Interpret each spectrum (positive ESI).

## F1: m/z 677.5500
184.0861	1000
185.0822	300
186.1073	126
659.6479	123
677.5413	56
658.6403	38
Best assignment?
Likely inorganic or metal-containing ion. A better scan would help confirm this. RT = 960 s

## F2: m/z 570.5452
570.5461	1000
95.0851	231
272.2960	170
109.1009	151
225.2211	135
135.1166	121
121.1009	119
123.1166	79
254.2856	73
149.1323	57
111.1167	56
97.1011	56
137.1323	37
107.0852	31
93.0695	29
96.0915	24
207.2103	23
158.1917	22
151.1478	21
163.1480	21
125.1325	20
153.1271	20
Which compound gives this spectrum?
Small ions: 163.1480 C12H19+, 153.1271 C10H17O+, 151.1478 C11H19+, 149.1323 C11H17+, 137.1323 C10H17+, 135.1166 C10H15+, 125.1325 C9H17+, 123.1166 C9H15+, 121.1009 C9H13+, 111.1167 C8H15+, 109.1009 C8H13+, 107.0852 C8H11+, 97.1011 C7H13+, 95.0851 C7H11+, 93.0695 C7H9+. RT = 962 s

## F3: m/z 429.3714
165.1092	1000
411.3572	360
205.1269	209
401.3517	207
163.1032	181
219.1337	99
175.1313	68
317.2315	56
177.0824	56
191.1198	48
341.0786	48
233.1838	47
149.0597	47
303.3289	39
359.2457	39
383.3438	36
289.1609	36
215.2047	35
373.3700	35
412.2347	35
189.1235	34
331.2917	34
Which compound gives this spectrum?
Tentative composition C29H49O2+. Some main peaks are unassigned, so the spectrum may be mixed. RT = 972 s

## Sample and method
Mass spectrometer: LTQ Velos ETD
Study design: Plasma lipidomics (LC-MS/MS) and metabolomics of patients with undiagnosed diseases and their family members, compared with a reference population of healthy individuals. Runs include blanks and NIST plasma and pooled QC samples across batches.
Method: LC-MS/MS lipidomics, positive mode
Run type: pooled QC
Dataset: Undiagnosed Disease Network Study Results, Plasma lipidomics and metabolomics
